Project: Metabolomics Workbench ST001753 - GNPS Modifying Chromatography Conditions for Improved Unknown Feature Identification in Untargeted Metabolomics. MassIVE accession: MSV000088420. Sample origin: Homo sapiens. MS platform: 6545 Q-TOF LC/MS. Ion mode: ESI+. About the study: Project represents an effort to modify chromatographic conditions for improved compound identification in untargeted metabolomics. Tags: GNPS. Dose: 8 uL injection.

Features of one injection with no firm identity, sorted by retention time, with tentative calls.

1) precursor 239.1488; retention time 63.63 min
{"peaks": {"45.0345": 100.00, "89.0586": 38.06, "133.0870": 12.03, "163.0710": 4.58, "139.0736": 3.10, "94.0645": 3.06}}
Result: The ion is C10H23O6+. A better scan would help confirm this.

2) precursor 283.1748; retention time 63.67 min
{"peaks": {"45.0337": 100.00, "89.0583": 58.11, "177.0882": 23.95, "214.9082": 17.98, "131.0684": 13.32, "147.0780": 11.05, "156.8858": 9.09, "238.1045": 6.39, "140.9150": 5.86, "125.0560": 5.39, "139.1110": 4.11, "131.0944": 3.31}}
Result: The ion is C12H27O7+. A better scan would help confirm this.

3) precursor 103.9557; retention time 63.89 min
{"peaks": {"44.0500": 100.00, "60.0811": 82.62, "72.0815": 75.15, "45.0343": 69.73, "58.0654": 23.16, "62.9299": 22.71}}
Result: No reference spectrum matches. Formula: undetermined.

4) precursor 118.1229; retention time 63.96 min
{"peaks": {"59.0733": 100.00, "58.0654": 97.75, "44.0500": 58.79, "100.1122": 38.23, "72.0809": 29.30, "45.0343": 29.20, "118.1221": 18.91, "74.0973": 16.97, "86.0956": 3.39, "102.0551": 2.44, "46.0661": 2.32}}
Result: Likely N,N-Diethylethanolamine, CCN(CC)CCO (C6H15NO, [M+H]+).
Candidates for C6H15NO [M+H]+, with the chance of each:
N,N-Diethylethanolamine, CCN(CC)CCO 0.80
not listed 0.20
Annotated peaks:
44.0500 = C2H6N+ (C4H10O lost)
45.0343 = C2H5O+ (C4H11N lost)
58.0654 = C3H8N+ (C3H8O lost)
72.0809 = C4H10N+ (C2H6O lost)
100.1122 = C6H14N+ (H2O lost)
118.1221 = C6H16NO+ (precursor)

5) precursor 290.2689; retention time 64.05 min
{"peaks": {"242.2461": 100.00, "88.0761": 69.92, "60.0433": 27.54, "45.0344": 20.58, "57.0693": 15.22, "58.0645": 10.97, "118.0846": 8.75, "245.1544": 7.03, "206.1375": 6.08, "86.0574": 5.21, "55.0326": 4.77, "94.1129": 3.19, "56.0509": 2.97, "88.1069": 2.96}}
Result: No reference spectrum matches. Formula: undetermined. Fragments with one fitting formula: 88.0761 C4H10NO+, 58.0645 C3H8N+, 57.0693 C4H9+.

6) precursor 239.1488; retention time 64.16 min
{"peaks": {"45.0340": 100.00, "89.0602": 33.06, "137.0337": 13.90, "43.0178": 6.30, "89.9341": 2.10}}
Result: [M+H]+ of C10H22O6; best candidate, uncertain: pentaethylene glycol, OCCOCCOCCOCCOCCO.
Candidates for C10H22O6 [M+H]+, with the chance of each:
pentaethylene glycol, OCCOCCOCCOCCOCCO 0.51
not listed 0.49
Annotated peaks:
43.0178 = C2H3O+
45.0340 = C2H5O+
89.0602 = C4H9O2+

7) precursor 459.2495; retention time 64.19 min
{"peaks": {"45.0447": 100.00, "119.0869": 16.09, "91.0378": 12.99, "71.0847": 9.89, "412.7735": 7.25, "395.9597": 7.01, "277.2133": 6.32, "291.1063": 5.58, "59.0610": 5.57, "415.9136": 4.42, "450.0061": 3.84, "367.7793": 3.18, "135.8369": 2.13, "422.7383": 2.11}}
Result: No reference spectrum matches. Formula: undetermined. Fragments with one fitting formula: 71.0847 C5H11+, 59.0610 C2H7N2+.

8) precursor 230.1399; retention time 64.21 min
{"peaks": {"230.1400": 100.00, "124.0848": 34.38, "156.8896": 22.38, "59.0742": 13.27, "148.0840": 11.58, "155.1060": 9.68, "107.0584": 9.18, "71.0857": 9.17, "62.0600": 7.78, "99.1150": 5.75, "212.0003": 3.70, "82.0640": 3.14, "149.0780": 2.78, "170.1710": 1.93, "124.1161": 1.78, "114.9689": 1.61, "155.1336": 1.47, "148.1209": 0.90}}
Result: The ion is C12H16N5+. A better scan would help confirm this.

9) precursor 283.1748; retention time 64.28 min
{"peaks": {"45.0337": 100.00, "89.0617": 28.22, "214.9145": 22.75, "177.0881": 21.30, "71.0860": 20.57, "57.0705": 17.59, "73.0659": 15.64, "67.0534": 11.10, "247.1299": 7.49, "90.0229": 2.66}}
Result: [M+H]+ of C12H26O7; best candidate, uncertain: Hexaethylene glycol, OCCOCCOCCOCCOCCOCCO. The call may need more than this one scan.
Candidates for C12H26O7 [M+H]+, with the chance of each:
Hexaethylene glycol, OCCOCCOCCOCCOCCOCCO 0.58
not listed 0.42
Annotated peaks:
45.0337 = C2H5O+
57.0705 = C4H9+
67.0534 = C5H7+
71.0860 = C5H11+

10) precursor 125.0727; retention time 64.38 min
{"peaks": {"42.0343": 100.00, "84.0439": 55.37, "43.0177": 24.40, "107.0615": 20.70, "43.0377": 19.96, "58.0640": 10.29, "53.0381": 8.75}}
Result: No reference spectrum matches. Formula: undetermined. Mass differences fit H2O to 107.0615. Fragments with one fitting formula: 43.0177 C2H3O+, 42.0343 C2H4N+.

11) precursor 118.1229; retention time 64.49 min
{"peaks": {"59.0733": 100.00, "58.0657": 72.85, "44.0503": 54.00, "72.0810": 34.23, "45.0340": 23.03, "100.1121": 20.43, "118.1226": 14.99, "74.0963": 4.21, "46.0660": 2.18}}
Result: Likely N,N-Diethylethanolamine, CCN(CC)CCO (C6H15NO, [M+H]+).
Candidates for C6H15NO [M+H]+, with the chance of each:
N,N-Diethylethanolamine, CCN(CC)CCO 0.80
not listed 0.20
Annotated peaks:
44.0503 = C2H6N+ (C4H10O lost)
45.0340 = C2H5O+ (C4H11N lost)
58.0657 = C3H8N+ (C3H8O lost)
72.0810 = C4H10N+ (C2H6O lost)
74.0963 = C4H12N+ (C2H4O lost)
100.1121 = C6H14N+ (H2O lost)
118.1226 = C6H16NO+ (precursor)

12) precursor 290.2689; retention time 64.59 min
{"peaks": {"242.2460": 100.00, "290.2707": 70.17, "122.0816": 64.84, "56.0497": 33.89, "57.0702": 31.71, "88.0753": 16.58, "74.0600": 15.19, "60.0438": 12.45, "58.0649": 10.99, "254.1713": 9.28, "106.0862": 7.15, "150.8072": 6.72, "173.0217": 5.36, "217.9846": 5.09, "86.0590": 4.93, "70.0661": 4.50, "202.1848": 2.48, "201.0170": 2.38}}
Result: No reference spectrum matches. Formula: undetermined. Fragments with one fitting formula: 122.0816 C4H12NO3+, 106.0862 C4H12NO2+, 88.0753 C4H10NO+, 74.0600 C3H8NO+, 60.0438 C2H6NO+, 58.0649 C3H8N+, 57.0702 C4H9+, 56.0497 C3H6N+.

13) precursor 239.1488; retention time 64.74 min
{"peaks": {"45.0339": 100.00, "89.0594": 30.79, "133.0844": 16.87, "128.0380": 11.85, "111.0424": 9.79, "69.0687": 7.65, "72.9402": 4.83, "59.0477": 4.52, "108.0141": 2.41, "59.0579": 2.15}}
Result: Likely pentaethylene glycol, OCCOCCOCCOCCOCCO (C10H22O6, [M+H]+). A better scan would help confirm this.
Candidates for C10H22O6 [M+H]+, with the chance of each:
pentaethylene glycol, OCCOCCOCCOCCOCCO 0.72
not listed 0.28
Annotated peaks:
45.0339 = C2H5O+
89.0594 = C4H9O2+ (piece *CCOCCO)

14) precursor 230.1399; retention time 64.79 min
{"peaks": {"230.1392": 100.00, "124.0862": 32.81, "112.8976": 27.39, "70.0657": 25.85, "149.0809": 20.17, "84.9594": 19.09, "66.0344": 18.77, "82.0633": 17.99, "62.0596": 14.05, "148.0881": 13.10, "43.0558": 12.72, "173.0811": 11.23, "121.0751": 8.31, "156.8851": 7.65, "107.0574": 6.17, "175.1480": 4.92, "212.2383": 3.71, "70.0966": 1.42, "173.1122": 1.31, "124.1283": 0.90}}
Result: Best ion formula, uncertain: C12H16N5+. A better scan would help confirm this.

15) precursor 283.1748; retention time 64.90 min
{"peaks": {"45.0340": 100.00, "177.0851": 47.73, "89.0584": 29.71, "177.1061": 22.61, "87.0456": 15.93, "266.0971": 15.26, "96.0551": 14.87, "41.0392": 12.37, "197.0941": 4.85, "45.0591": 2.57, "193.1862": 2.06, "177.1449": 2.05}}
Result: The ion is C12H27O7+. A better scan would help confirm this.

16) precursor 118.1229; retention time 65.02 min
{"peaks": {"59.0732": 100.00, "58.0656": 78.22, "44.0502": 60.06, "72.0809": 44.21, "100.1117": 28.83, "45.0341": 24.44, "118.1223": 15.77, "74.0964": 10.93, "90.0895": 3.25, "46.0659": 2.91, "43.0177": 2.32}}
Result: Likely N,N-Diethylethanolamine, CCN(CC)CCO (C6H15NO, [M+H]+).
Candidates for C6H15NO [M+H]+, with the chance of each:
N,N-Diethylethanolamine, CCN(CC)CCO 0.80
not listed 0.20
Annotated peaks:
44.0502 = C2H6N+ (C4H10O lost)
45.0341 = C2H5O+ (C4H11N lost)
58.0656 = C3H8N+ (C3H8O lost)
72.0809 = C4H10N+ (C2H6O lost)
74.0964 = C4H12N+ (C2H4O lost)
100.1117 = C6H14N+ (H2O lost)
118.1223 = C6H16NO+ (precursor)

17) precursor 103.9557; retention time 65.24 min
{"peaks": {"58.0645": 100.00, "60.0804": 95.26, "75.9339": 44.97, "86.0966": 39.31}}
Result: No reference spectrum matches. Formula: undetermined.

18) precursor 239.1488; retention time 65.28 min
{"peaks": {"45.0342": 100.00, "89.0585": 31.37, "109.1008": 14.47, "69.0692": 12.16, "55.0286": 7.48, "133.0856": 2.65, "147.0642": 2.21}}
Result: Likely pentaethylene glycol, OCCOCCOCCOCCOCCO or a close isomer (C10H22O6, [M+H]+). Likely class: Organooxygen compounds.
Candidates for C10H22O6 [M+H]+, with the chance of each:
pentaethylene glycol, OCCOCCOCCOCCOCCO 0.32
not listed 0.68
Annotated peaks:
45.0342 = C2H5O+
69.0692 = C5H9+
109.1008 = C8H13+

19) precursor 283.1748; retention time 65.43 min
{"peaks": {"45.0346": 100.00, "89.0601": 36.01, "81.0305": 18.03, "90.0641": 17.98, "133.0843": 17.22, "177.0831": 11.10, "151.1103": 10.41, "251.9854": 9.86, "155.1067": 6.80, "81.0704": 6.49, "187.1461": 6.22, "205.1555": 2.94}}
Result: The ion is C12H27O7+. A better scan would help confirm this.
